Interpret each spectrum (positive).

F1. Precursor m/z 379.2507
strong (>30%): 81.0701 [C6H9+] 93.0700 [C7H9+] 95.0856 [C7H11+] 99.0442 [C5H7O2+] 107.0857 [C8H11+] 109.1014 [C8H13+] 121.1013 [C9H13+] 125.0962 [C8H13O+] 127.1121 [C8H15O+] 135.0804 [C9H11O+] 149.0600 [C9H9O2+] 171.1023 [C9H15O3+] 209.1172 [C12H17O3+] 379.2476 [C22H35O5+ (precursor)]
Assignment: Likely formula C22H34O5 ([M+H]+, ion C22H35O5+). Observed at 3.4 min.

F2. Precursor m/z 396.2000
strong (>30%): 149.0598 [C9H9O2+]
medium (5-30%): 99.0441 [C5H7O2+] 123.0805 [C8H11O+] 125.0961 [C8H13O+] 127.1117 [C8H15O+] 150.0632 151.0755 [C9H11O2+] 209.1174 [C12H17O3+] 213.1122 [C11H17O4+]
weak (<5%): 81.0701 105.0336 [C7H5O+] 107.0855 [C8H11+] 109.1013 [C8H13+] 183.1378 [C11H19O2+]
Assignment: Likely formula C20H26O7 ([M+NH4]+, ion C20H30NO7+). This scan alone may not settle the call. Observed at 3.4 min.

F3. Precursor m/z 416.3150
strong (>30%): 76.0396 [C2H6NO2+] 85.0650 [C5H9O+] 99.0442 [C5H7O2+] 101.0599 [C5H9O2+] 133.1013 [C10H13+] 175.1118 [C12H15O+] 193.1225 [C12H17O2+] 211.1330 [C12H19O3+]
medium (5-30%): 81.0701 [C6H9+] 109.1013 [C8H13+] 113.0598 [C6H9O2+] 125.0962 [C8H13O+] 147.1167 [C11H15+] 323.2736 [C24H35+ (C2H7NO3 lost)]
Assignment: [M+H-H2O]+ of C26H43NO4; probably Glycolithocholic acid, CC(CCC(=O)NCC(=O)O)C1CCC2C3CCC4CC(O)CCC4(C)C3CCC12C or a near isomer. Class: Steroids and steroid derivatives. Observed at 3.3 min.

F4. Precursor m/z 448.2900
strong (>30%): 123.1169 [C9H15+] 125.0962 [C8H13O+] 189.1122 [C9H17O4+] 227.1280 [C12H19O4+] 245.1384 [C12H21O5+] 413.2537 [C22H37O7+ (H2O + NH3 lost)]
medium (5-30%): 81.0701 [C6H9+] 97.1013 [C7H13+] 133.0649 [C9H9O+] 133.1012 [C10H13+] 187.1330 [C10H19O3+] 228.1314 243.1591 [C13H23O4+] 414.2570
Assignment: Tentative composition C22H42NO8+. Observed at 3.4 min.

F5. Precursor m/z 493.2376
strong (>30%): 493.2402 [C24H38NaO9+ (precursor)]
medium (5-30%): 249.1096 [C12H18NaO4+]
weak (<5%): 81.0700 [C6H9+] 89.0598 [C4H9O2+] 93.0700 [C7H9+] 95.0855 [C7H11+] 99.0441 [C5H7O2+] 107.0855 [C8H11+] 109.1012 [C8H13+] 125.0963 [C8H13O+] 133.1013 [C10H13+] 175.1117 [C12H15O+] 250.1140 305.1357 [C15H22NaO5+]
Assignment: Likely formula C24H38O9 ([M+Na]+, ion C24H38NaO9+). Observed at 3.4 min.

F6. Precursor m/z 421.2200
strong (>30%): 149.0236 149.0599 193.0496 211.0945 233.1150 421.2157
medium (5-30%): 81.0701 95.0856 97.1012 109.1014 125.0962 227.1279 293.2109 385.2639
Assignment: Small ions: 109.1014 C8H13+, 97.1012 C7H13+, 95.0856 C7H11+, 81.0701 C6H9+. Observed at 3.3 min.

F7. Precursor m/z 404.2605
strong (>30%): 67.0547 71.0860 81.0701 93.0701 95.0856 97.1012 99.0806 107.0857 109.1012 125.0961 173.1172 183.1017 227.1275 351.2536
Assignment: Small ions: 109.1012 C8H13+, 107.0857 C8H11+, 97.1012 C7H13+, 95.0856 C7H11+, 93.0701 C7H9+, 81.0701 C6H9+, 71.0860 C5H11+, 67.0547 C5H7+. Observed at 3.3 min.

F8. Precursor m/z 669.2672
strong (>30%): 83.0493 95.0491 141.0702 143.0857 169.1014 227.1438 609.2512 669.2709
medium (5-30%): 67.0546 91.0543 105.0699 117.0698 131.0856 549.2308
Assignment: Small ions: 169.1014 C13H13+, 143.0857 C11H11+, 141.0702 C11H9+, 131.0856 C10H11+, 117.0698 C9H9+, 105.0699 C8H9+, 91.0543 C7H7+, 67.0546 C5H7+. Tentative formulas, best first: C39H41O10+ (score 0.08, explains 100%). Observed at 3.4 min.

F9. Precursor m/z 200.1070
strong (>30%): 200.1071 [C13H14NO+ (precursor)]
medium (5-30%): 106.0652 [C7H8N+ (C6H6O lost)] 108.0444 [C6H6NO+ (C7H8 lost)] 109.0524 [C6H7NO+•]
weak (<5%): 74.0968 95.0857 [C7H11+] 107.0736 [C7H9N+•] 110.0556 128.9509 135.9449 146.9613 158.9616 183.0806 [C13H11O+ (NH3 lost)] 185.0834
Assignment: Likely formula C13H13NO ([M+H]+, ion C13H14NO+). Class: Benzene and substituted derivatives. Observed at 3.3 min.
Possible structures for C13H13NO [M+H]+ (probability): p-(p-Toluidino)phenol, Cc1ccc(Nc2ccc(O)cc2)cc1 0.16; 4-(2-methylanilino)phenol, Cc1ccccc1Nc1ccc(O)cc1 0.03; something else 0.81

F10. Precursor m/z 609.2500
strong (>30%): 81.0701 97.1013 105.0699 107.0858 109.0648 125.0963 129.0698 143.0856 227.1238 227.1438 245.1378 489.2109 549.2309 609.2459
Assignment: Precursor loses C2H4O2 to 549.2309. Small ions: 143.0856 C11H11+, 129.0698 C10H9+, 107.0858 C8H11+, 105.0699 C8H9+, 97.1013 C7H13+, 81.0701 C6H9+. Tentative formulas, best first: C25H41N2O15+ (score 0.27, explains 95%). Observed at 3.4 min.

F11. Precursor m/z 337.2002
strong (>30%): 337.1996 [C19H29O5+ (precursor)]
medium (5-30%): 81.0702 [C6H9+] 93.0701 [C7H9+] 95.0856 [C7H11+] 97.0648 [C6H9O+] 99.0804 [C6H11O+] 107.0856 [C8H11+] 109.1012 [C8H13+] 123.0807 [C8H11O+] 125.0962 [C8H13O+] 149.0600 [C9H9O2+] 197.1538 [C12H21O2+] 319.1965 319.2260
Assignment: Composition C19H29O5+; not identified further. This scan alone may not settle the call. Observed at 3.3 min.

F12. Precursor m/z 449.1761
strong (>30%): 149.0599 [C9H9O2+] 449.1782 [C21H30NaO9+ (precursor)]
medium (5-30%): 81.0701 [C6H9+] 97.1013 [C7H13+] 105.0700 [C8H9+] 125.0961 [C8H13O+] 133.1013 [C10H13+] 149.0236 [C8H5O3+] 149.0963 [C10H13O+] 150.0633 189.1117 [C9H17O4+] 227.1280 [C12H19O4+] 229.0683 [C8H14NaO6+] 245.1379 [C12H21O5+]
Assignment: Tentative composition C21H30NaO9+. Observed at 3.3 min.

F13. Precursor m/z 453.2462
strong (>30%): 227.1280 [C12H19O4+] 453.2460 [C24H37O8+ (precursor)]
medium (5-30%): 93.0700 [C7H9+] 95.0856 [C7H11+] 97.1013 [C7H13+] 107.0855 [C8H11+] 125.0962 [C8H13O+] 135.1168 [C10H15+] 145.1012 [C11H13+] 163.1120 [C11H15O+]
weak (<5%): 83.0857 [C6H11+] 89.0598 [C4H9O2+] 189.1121 [C9H17O4+] 209.1158
Assignment: Tentative composition C24H37O8+. Another ion of the same compound would help confirm this. Observed at 3.4 min.

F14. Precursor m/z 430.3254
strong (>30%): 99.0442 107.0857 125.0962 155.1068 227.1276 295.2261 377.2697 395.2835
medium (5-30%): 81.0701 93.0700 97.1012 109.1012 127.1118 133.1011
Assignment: Small ions: 133.1011 C10H13+, 109.1012 C8H13+, 107.0857 C8H11+, 97.1012 C7H13+, 93.0700 C7H9+, 81.0701 C6H9+. Observed at 3.3 min.

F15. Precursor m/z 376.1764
strong (>30%): 149.0598 [C9H9O2+] 155.1068 [C9H15O2+] 165.0912 [C10H13O2+] 183.1017 [C10H15O3+]
medium (5-30%): 95.0856 [C7H11+] 107.0856 [C8H11+] 123.0805 [C8H11O+] 125.0962 [C8H13O+] 165.0548 [C9H9O3+] 167.1068 [C10H15O2+] 193.0497 [C10H9O4+] 195.1018 [C11H15O3+] 213.1120 [C11H17O4+] 341.1962
Assignment: Tentative composition C20H26NO6+. This scan alone may not settle the call. Observed at 3.3 min.

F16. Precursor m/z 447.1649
strong (>30%): 149.0235 [C8H5O3+] 149.0599 [C9H9O2+]
medium (5-30%): 89.0598 [C4H9O2+] 105.0336 [C7H5O+] 125.0961 [C8H13O+] 150.0632 193.0860 [C11H13O3+] 227.1279 [C12H19O4+] 245.1380 [C12H21O5+]
weak (<5%): 99.0442 [C5H7O2+] 149.0959 189.1122 243.1592 413.2572
Assignment: Tentative composition C23H27O9+. Observed at 3.3 min.

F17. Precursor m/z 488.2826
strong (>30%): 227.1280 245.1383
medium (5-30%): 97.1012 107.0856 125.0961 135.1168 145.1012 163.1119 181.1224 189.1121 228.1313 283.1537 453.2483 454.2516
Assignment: Small ions: 145.1012 C11H13+, 135.1168 C10H15+, 107.0856 C8H11+, 97.1012 C7H13+. Observed at 3.4 min.

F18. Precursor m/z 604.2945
strong (>30%): 95.0492 [C6H7O+] 143.0857 [C11H11+] 169.1013 [C13H13+] 227.1436 [C16H19O+]
medium (5-30%): 105.0700 [C8H9+] 117.0699 [C9H9+] 129.0700 [C10H9+] 141.0698 [C11H9+] 147.0805 [C10H11O+] 183.1169 [C14H15+] 185.1326 [C14H17+] 209.1328 [C16H17+] 228.1467 287.1638 [C18H23O3+]
Assignment: Likely formula C28H42O13 ([M+NH4]+, ion C28H46NO13+). This scan alone may not settle the call. Observed at 3.3 min.

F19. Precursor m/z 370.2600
strong (>30%): 67.0546 [C5H7+] 71.0859 [C5H11+] 81.0702 [C6H9+] 93.0700 [C7H9+] 95.0856 [C7H11+] 99.0805 [C6H11O+] 107.0855 [C8H11+] 109.1013 [C8H13+] 121.1012 [C9H13+] 125.0962 [C8H13O+] 135.1168 [C10H15+] 233.0785 277.2161 [C18H29O2+ (C2H7NO3 lost)] 289.1794 [C18H25O3+ (C2H11NO2 lost)]
Assignment: Tentative composition C20H36NO5+. Another ion of the same compound would help confirm this. Observed at 3.4 min.

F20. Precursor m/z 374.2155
strong (>30%): 149.0598 [C9H9O2+] 155.1067 [C9H15O2+] 183.1017 [C10H15O3+] 193.0496 [C10H9O4+]
medium (5-30%): 81.0701 [C6H9+] 95.0856 [C7H11+] 125.0962 [C8H13O+] 137.0962 [C9H13O+] 165.0548 [C9H9O3+] 165.0912 [C10H13O2+] 167.1068 [C10H15O2+] 184.1052 195.1014 [C11H15O3+] 213.1123 [C11H17O4+]
Assignment: Tentative composition C18H32NO7+. This scan alone may not settle the call. Observed at 3.3 min.

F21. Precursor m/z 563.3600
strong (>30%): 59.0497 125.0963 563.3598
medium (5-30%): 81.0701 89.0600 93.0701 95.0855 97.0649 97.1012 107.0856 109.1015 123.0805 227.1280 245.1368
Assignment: Small ions: 109.1015 C8H13+, 107.0856 C8H11+, 97.1012 C7H13+, 95.0855 C7H11+, 93.0701 C7H9+, 89.0600 C4H9O2+, 81.0701 C6H9+, 59.0497 C3H7O+. Observed at 3.4 min.

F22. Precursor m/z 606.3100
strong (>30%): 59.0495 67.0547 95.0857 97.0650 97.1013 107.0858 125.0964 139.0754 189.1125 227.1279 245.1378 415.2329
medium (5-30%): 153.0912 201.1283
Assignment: Small ions: 107.0858 C8H11+, 97.1013 C7H13+, 95.0857 C7H11+, 67.0547 C5H7+, 59.0495 C3H7O+. Tentative formulas, best first: C28H48NO13+ (score 0.18, explains 100%). Observed at 3.3 min.

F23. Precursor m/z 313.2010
strong (>30%): 83.0857 [C6H11+] 97.1013 [C7H13+] 107.0856 [C8H11+] 125.0962 [C8H13O+] 189.1122 [C9H17O4+]
medium (5-30%): 55.0548 [C4H7+] 67.0546 [C5H7+] 81.0701 [C6H9+] 93.0699 [C7H9+] 95.0856 [C7H11+] 109.1013 [C8H13+] 121.1012 [C9H13+] 171.1018 [C9H15O3+] 277.2159
Assignment: Tentative composition C17H29O5+. Observed at 3.4 min.

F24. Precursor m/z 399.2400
strong (>30%): 67.0546 [C5H7+] 81.0701 [C6H9+] 95.0858 [C7H11+] 97.1013 [C7H13+] 99.0441 [C5H7O2+] 107.0857 [C8H11+] 109.1013 [C8H13+] 125.0962 [C8H13O+] 149.0599 [C9H9O2+] 193.1223 [C12H17O2+] 399.2362 [C21H35O7+ (precursor)]
medium (5-30%): 93.0700 [C7H9+] 153.0911 [C9H13O2+] 189.1123 [C9H17O4+]
Assignment: Likely formula C21H34O7 ([M+H]+, ion C21H35O7+). Observed at 3.3 min.

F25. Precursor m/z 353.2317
strong (>30%): 353.2303 [C20H33O5+ (precursor)]
medium (5-30%): 93.0699 [C7H9+] 99.0442 [C5H7O2+]
weak (<5%): 57.0704 [C4H9+] 67.0547 [C5H7+] 81.0701 [C6H9+] 95.0858 [C7H11+] 107.0855 [C8H11+] 109.1015 [C8H13+] 123.0806 [C8H11O+] 149.0598 [C9H9O2+] 265.1431 [C15H21O4+ (C5H12O lost)] 317.2116 [C20H29O3+ (2 H2O lost)] 335.2215 [C20H31O4+ (H2O lost)]
Assignment: Composition C20H33O5+; not identified further. This scan alone may not settle the call. Observed at 3.3 min.

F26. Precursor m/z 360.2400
strong (>30%): 105.0337 [C7H5O+] 149.0599 [C9H9O2+] 193.0496 [C10H9O4+]
medium (5-30%): 81.0701 [C6H9+] 93.0700 [C7H9+] 95.0856 [C7H11+] 107.0857 [C8H11+] 109.1013 [C8H13+] 123.0806 [C8H11O+] 125.0962 [C8H13O+] 133.1012 [C10H13+] 155.1069 [C9H15O2+] 163.0756 [C10H11O2+] 279.1949 [C17H27O3+ (CH7NO3 lost)]
Assignment: Likely formula C18H30O6 ([M+NH4]+, ion C18H34NO6+). Observed at 3.3 min.

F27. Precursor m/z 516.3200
strong (>30%): 107.0857 [C8H11+] 125.0960 [C8H13O+] 227.1281 [C12H19O4+]
medium (5-30%): 81.0701 [C6H9+] 93.0700 [C7H9+] 95.0492 [C6H7O+] 95.0854 [C7H11+] 99.0441 [C5H7O2+] 123.0807 [C8H11O+] 133.1015 [C10H13+] 143.1068 [C8H15O2+] 153.0912 [C9H13O2+] 245.1367 453.2469 [C24H37O8+ (C2H9NO lost)]
Assignment: Tentative composition C26H46NO9+. Observed at 3.4 min.
Possible structures for C26H42O9 [M+NH4]+ (probability): Pseudomonic acid D, CC(=CC(=O)OCCCCC=CCCC(=O)O)CC1OCC(CC2OC2C(C)C(C)O)C(O)C1O 0.43; something else 0.57

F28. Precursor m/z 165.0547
strong (>30%): 121.0285 [C7H5O2+ (C2H4O lost)] 165.0548 [C9H9O3+ (precursor)]
medium (5-30%): 124.0870
weak (<5%): 83.0605 105.0336 106.0370 122.0318 125.0709 148.0869
Assignment: Tentative composition C9H9O3+. Observed at 3.3 min.

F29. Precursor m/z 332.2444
strong (>30%): 81.0701 [C6H9+] 95.0856 [C7H11+] 109.1013 [C8H13+] 149.0599 [C9H9O2+] 153.0911 [C9H13O2+] 251.2007 [C16H27O2+ (CH7NO3 lost)] 279.1952 [C17H27O3+ (2 H2O + NH3 lost)] 297.2057 [C17H29O4+ (H2O + NH3 lost)]
medium (5-30%): 67.0546 [C5H7+] 93.0700 [C7H9+] 121.1013 [C9H13+] 261.1849 [C17H25O2+ (H9NO3 lost)] 279.2307 280.1987
Assignment: Tentatively 5-oxoheptadecanedioic acid, O=C(O)CCCCCCCCCCCC(=O)CCCC(=O)O or a related isomer (C17H30O5, [M+NH4]+). Class: Fatty Acyls. Observed at 3.3 min.
Possible structures for C17H30O5 [M+NH4]+ (probability): 9-oxoheptadecanedioic acid, O=C(O)CCCCCCCC(=O)CCCCCCCC(=O)O 0.30; 5-oxoheptadecanedioic acid, O=C(O)CCCCCCCCCCCC(=O)CCCC(=O)O 0.04; 6-oxoheptadecanedioic acid, O=C(O)CCCCCCCCCCC(=O)CCCCC(=O)O 0.03; something else 0.63

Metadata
Organism or sample type: Homo sapiens
Acquired on: Q Exactive
Time: day 1
Method: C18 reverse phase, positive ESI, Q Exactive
Extract: ethanol-water (9:1)
Material: feces
Accession: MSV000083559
